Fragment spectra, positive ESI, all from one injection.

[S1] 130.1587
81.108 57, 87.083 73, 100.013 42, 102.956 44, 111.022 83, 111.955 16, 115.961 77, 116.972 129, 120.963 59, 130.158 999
Tentative composition C8H20N+. It comes off at 9.2 min.

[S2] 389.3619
85.101 999 C6H13+, 86.104 131, 97.101 137 C7H13+, 99.079 124 C6H11O+, 99.116 413 C7H15+, 101.095 66 C6H13O+, 111.118 110, 113.131 489 C8H17+, 114.138 61, 117.091 657 C6H13O2+, 118.094 61, 125.136 58, 127.148 501 C9H19+, 128.152 110, 140.150 77, 141.163 255 C10H21+, 142.166 71, 155.179 162 C11H23+, 175.134 123, 193.139 117, 197.224 506, 198.229 127, 213.215 80, 255.268 523 C17H35O+ loss of C6H14O3, 256.268 117, 313.308 280 C20H41O2+ loss of C3H8O2, 314.313 207, 389.363 300 C23H49O4+ (precursor)
Tentative composition C23H49O4+. Confidence 0.69. It comes off at 8.5 min.
Structure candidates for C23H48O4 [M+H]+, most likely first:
- CCCCCCCCCCCCCCOCC(C)OCC(C)OCC(C)O, p=11%
- 2-[2-(2-tetradecoxypropoxy)propoxy]propan-1-ol, CCCCCCCCCCCCCCOC(C)COC(C)COC(C)CO, p=3%
- other, p=86%

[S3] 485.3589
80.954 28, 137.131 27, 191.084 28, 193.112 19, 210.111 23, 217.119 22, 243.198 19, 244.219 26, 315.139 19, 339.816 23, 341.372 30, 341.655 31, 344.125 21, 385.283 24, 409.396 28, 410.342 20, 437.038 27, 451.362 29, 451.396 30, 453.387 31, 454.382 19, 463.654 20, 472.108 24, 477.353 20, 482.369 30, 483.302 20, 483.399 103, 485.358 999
Tentative composition C26H54KO5+. Another ion of the same compound would help confirm this. It comes off at 8.7 min.

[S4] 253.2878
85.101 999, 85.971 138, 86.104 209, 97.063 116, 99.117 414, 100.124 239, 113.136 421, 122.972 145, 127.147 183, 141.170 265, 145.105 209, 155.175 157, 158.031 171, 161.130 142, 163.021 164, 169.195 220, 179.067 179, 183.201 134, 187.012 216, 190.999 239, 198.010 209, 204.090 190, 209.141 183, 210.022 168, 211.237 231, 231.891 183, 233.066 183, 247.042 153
The ion is C18H37+. Much of the strong signal is not assigned to this ion. It comes off at 8.8 min.

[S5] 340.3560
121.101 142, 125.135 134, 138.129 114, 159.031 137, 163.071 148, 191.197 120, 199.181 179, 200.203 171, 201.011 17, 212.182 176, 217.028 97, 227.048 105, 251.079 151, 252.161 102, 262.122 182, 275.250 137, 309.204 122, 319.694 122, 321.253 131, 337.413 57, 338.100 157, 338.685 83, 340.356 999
Tentative composition C22H46NO+. A better scan would help confirm this. Much of the strong signal is not assigned to this ion. It comes off at 9.1 min.

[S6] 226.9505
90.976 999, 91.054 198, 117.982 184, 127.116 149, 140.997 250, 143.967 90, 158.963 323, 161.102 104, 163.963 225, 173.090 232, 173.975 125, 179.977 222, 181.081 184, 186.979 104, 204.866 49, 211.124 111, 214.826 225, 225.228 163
Likely inorganic or metal-containing ion. A better scan would help confirm this. Confidence 0.78. It comes off at 9.7 min.

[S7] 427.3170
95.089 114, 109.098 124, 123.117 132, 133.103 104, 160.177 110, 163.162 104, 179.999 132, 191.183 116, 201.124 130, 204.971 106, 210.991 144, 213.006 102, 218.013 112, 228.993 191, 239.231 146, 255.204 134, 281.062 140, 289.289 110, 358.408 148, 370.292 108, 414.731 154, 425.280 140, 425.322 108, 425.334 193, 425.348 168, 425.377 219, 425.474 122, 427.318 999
Tentative composition C28H43O3+. The call may need more than this one scan. Much of the strong signal is not assigned to this ion. It comes off at 8.5 min.

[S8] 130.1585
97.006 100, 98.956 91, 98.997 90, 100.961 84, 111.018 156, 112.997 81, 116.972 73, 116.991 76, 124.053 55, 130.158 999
Tentative composition C8H20N+. It comes off at 9.2 min.

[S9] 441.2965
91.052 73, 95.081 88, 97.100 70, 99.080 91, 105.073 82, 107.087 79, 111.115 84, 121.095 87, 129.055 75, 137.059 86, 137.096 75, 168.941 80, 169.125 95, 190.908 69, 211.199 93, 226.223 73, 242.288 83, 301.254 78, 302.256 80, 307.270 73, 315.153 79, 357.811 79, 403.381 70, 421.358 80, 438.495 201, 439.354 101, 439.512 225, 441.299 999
Tentative composition C26H42NaO4+. Another ion of the same compound would help confirm this. It comes off at 8.8 min.

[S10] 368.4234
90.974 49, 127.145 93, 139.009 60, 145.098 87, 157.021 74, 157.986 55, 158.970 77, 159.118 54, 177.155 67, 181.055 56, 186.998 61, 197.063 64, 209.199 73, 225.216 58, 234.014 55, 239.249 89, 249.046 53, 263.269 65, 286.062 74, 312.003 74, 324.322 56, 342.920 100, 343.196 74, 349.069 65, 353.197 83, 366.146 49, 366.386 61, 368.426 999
Tentative composition C25H54N+. It comes off at 9.4 min.

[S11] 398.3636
226.217 999 C14H28NO+ loss of C10H20O2, 226.259 34, 227.219 159, 228.216 38, 244.227 314 C14H30NO2+ loss of C10H18O, 245.229 60, 254.248 178 C16H32NO+ loss of C8H16O2, 255.254 31, 261.226 36, 272.258 93 C16H34NO2+ loss of C8H14O, 329.241 33, 396.318 34, 398.362 145 C24H48NO3+ (precursor)
Tentative composition C24H48NO3+. Confidence 0.58. It comes off at 8.4 min.

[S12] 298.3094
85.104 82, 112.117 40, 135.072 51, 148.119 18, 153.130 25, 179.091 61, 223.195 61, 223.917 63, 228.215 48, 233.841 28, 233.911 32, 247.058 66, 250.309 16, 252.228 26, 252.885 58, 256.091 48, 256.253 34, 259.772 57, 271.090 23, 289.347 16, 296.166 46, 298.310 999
Tentative composition C19H40NO+. It comes off at 8.4 min.

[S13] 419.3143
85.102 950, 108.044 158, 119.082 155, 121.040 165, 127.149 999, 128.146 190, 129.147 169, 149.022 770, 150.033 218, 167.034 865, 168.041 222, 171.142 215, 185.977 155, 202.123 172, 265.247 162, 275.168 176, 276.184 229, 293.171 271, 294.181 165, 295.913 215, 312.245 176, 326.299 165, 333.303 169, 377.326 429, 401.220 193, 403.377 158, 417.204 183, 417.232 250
Ion C26H43O4+, likely [M+H]+ of C26H42O4; structure open. It comes off at 8.9 min.

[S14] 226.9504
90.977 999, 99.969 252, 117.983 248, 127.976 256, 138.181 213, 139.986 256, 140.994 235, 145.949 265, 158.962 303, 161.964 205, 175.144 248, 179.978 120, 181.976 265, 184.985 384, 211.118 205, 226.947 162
Likely inorganic or metal-containing ion. A better scan would help confirm this. Confidence 0.78. It comes off at 9.6 min.

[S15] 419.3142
85.101 446 C6H13+, 86.103 64, 89.064 77, 90.048 73, 127.148 481 C9H19+, 128.149 73, 141.155 82, 149.024 999 C8H5O3+, 150.028 162, 162.050 85, 167.031 243, 171.134 86, 178.127 82, 179.083 59, 180.982 70, 184.881 81, 188.101 65, 226.956 70, 229.033 67, 245.850 77, 256.215 61, 257.040 65, 265.739 81, 275.157 125, 275.163 74 C17H23O3+ loss of C9H20O, 293.165 189, 308.212 82, 378.915 64
Ion C26H43O4+, likely [M+H]+ of C26H42O4; structure open. Class: Benzene and substituted derivatives. Confidence 0.87. It comes off at 8.9 min.
Structure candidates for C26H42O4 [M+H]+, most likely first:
- Diisononyl phthalate, CC(C)CCCCCCOC(=O)c1ccccc1C(=O)OCCCCCCC(C)C, p=24%
- Octyl decyl phthalate, CCCCCCCCCCOC(=O)c1ccccc1C(=O)OCCCCCCCC, p=6%
- bis(4,5-dimethylheptyl) benzene-1,2-dicarboxylate, CCC(C)C(C)CCCOC(=O)c1ccccc1C(=O)OCCCC(C)C(C)CC, p=5%
- Bis(3,5,5-trimethylhexyl) phthalate, CC(CCOC(=O)c1ccccc1C(=O)OCCC(C)CC(C)(C)C)CC(C)(C)C, p=5%
- Dinonyl phthalate, CCCCCCCCCOC(=O)c1ccccc1C(=O)OCCCCCCCCC, p=4%
- other, p=56%

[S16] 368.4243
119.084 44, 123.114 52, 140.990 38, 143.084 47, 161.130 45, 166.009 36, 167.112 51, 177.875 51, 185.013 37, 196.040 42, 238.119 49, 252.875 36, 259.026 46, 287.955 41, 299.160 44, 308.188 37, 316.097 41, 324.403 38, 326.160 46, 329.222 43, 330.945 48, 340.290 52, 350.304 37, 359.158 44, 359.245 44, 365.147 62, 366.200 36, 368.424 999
Tentative composition C25H54N+. It comes off at 8.8 min.

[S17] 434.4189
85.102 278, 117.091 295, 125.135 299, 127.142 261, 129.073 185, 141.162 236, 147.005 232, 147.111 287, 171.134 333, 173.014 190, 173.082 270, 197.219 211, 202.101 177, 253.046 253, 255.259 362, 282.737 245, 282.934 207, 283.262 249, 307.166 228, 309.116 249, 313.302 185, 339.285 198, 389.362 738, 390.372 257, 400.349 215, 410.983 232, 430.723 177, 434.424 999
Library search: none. Formula: undetermined. Neutral losses: C2H7N to 389.362. Small ions: 141.162 C10H21+, 85.102 C6H13+. It comes off at 8.5 min.

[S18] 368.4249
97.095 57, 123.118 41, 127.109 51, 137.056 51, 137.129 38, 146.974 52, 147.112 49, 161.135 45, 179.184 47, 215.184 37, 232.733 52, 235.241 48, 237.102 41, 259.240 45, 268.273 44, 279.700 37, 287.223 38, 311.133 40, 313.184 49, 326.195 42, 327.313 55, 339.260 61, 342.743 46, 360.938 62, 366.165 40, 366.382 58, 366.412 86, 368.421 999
Tentative composition C25H54N+. It comes off at 9.0 min.

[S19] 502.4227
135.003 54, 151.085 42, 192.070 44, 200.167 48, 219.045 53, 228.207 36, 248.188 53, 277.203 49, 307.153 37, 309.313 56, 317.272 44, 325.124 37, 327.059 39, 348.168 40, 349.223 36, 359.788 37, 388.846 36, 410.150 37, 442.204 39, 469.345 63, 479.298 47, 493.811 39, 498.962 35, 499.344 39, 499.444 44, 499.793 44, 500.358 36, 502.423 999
Tentative composition C30H57NNaO3+. Another ion of the same compound would help confirm this. It comes off at 9.4 min.

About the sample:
Species: Homo sapiens
Acquired on: maXis
Material: skin swab, middle finger
Method: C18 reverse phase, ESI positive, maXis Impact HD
Extract: ethanol-water (1:1)
Clinical group: healthy
Title: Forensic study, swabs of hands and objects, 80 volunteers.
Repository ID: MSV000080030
